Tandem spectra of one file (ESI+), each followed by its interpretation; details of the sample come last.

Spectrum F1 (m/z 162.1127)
strong (>30%): 162.113 [C7H16NO3+ precursor]
medium (5-30%): 60.081 [C3H10N+] 84.960 102.091 [C5H12NO+] 103.039 [C4H7O3+]
weak (<5%): 73.029 [C3H5O2+] 85.029 [C4H5O2+] 98.975 101.007 102.970 110.013 119.018 120.981 125.987 128.023 140.003 143.997
Which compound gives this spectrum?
Ion formula C7H16NO3+; adduct and structure open. Likely class: Organonitrogen compounds. RT 0.7 min.

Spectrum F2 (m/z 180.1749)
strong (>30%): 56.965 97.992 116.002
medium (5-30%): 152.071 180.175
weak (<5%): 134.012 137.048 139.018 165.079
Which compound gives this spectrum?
Tentative composition C12H22N+. This ion alone may not settle the call. Much of the strong signal is not assigned to this ion. RT 6.0 min.

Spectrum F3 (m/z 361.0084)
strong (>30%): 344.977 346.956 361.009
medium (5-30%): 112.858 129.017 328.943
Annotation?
Likely inorganic or metal-containing ion. RT 6.1 min.

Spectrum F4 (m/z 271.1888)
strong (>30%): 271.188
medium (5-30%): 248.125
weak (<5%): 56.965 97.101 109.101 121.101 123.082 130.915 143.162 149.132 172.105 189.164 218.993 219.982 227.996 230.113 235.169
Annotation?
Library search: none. No confident formula. RT 6.1 min.

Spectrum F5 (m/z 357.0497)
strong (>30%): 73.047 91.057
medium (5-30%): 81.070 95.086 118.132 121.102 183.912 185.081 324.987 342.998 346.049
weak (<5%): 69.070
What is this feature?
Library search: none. No confident formula. RT 9.1 min.

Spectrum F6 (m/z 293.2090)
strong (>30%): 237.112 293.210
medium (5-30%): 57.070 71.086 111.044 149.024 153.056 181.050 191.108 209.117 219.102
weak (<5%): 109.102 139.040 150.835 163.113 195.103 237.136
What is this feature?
Ion formula C16H30NaO3+; adduct and structure open. This ion alone may not settle the call. RT 9.2 min.

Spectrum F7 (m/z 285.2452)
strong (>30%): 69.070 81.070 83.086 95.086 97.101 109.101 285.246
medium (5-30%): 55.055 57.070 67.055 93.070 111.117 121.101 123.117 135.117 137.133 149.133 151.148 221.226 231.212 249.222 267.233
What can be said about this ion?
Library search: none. No confident formula. RT 9.3 min.

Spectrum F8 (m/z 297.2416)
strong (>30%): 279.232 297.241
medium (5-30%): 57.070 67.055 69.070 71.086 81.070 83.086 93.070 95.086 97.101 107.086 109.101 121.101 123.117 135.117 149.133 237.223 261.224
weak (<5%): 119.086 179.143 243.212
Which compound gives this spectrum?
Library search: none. No confident formula. RT 9.4 min.

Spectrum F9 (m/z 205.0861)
strong (>30%): 149.024 [C8H5O3+ (*C(=O)c1ccccc1C(=O)O)]
medium (5-30%): 57.070 [C4H9+ (*CCCC)] 113.964
weak (<5%): 72.937 121.029 121.101 130.050 131.974 154.990 163.112 188.070 205.085 [C12H13O3+ precursor]
Identity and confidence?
[M+H-H2O]+ of C12H14O4, probably Monobutyl phthalate, CCCCOC(=O)c1ccccc1C(=O)O. Likely class: Benzene and substituted derivatives. RT 9.4 min.
Chance of each structure for C12H14O4 [M+H-H2O]+: Monobutyl phthalate, CCCCOC(=O)c1ccccc1C(=O)O, p=0.72; none of these, p=0.28

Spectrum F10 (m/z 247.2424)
strong (>30%): 95.086 [C7H11+] 121.101 [C9H13+] 124.087 135.117 [C10H15+] 247.242 [C18H31+ precursor]
medium (5-30%): 55.043 57.071 [C4H9+] 67.055 [C5H7+] 69.070 [C5H9+] 79.055 [C6H7+] 81.071 [C6H9+] 83.086 [C6H11+] 93.070 [C7H9+] 97.102 [C7H13+] 107.086 [C8H11+] 109.102 [C8H13+] 149.133 [C11H17+] 163.149 [C12H19+] 177.165 [C13H21+] 191.180 [C14H23+] 240.206
Identity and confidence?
Ion formula C18H31+; adduct and structure open. RT 9.5 min.

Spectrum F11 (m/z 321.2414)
strong (>30%): 321.241 [C18H34NaO3+ precursor]
medium (5-30%): 67.055 [C5H7+] 69.070 [C5H9+] 79.054 [C6H7+] 81.070 [C6H9+] 93.070 [C7H9+] 95.086 [C7H11+] 107.086 [C8H11+] 109.101 [C8H13+] 121.101 [C9H13+] 131.086 [C10H11+] 135.117 [C10H15+] 139.112 [C9H15O+] 145.101 [C11H13+] 149.096 [C10H13O+] 191.108 303.231
weak (<5%): 57.070 [C4H9+] 119.086 [C9H11+] 192.911 215.928 225.034
Annotation?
Tentative composition C18H34NaO3+. This ion alone may not settle the call. RT 9.5 min.

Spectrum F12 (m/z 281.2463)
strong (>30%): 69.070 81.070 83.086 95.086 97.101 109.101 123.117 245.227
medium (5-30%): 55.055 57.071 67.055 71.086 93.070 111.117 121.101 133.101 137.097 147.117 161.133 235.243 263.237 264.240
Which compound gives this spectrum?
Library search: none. No confident formula. RT 9.8 min.

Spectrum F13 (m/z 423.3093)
strong (>30%): 209.118 [C12H17O3+] 237.113 [C13H17O4+]
medium (5-30%): 57.071 [C4H9+] 71.086 [C5H11+] 153.055 [C8H9O3+] 181.050 [C9H9O4+] 255.123 [C13H19O5+] 293.175 [C17H25O4+] 382.302
weak (<5%): 66.950 109.102 111.044 191.107 209.138 [C9H21O5+] 223.090 311.186 367.249 381.298 423.310 [C25H43O5+ precursor]
Which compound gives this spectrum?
C25H43O5+; most likely C25H42O5 as [M+H]+. No structure assigned. RT 10.4 min.

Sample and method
Organism or sample type: Mus musculus
Acquired on: Q Exactive
Study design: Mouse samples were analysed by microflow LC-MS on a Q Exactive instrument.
Preparation in this study: Microflow LC on a Q Exactive.
Method: microflow LC, Q Exactive
Title: 07192021 samples QE data
